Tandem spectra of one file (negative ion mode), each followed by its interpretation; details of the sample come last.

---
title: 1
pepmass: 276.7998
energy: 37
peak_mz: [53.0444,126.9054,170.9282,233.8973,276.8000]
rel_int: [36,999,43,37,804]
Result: Reads as inorganic or metal-containing ion. (p = 0.65). tR 447 s.

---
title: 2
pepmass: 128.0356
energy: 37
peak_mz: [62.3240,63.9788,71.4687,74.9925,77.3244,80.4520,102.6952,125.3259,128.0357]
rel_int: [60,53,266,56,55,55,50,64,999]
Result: The ion is C5H6NO3-. A better scan would help confirm this. tR 447 s.

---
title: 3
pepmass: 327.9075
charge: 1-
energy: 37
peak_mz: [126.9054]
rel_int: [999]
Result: Reads as inorganic or metal-containing ion. (p = 0.65). tR 445 s.

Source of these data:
Organism or sample type: Mus musculus
Mass spectrometer: Thermo Q Exactive Plus Orbitrap
Genotype: wild type
Treatment: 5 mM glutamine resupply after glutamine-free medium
Material: primary hepatocytes
Time: 60 min after glutamine
Sample: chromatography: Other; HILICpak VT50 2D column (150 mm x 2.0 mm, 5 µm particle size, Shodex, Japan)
Dataset: GLS2KO vs WT mouse hepatocytes
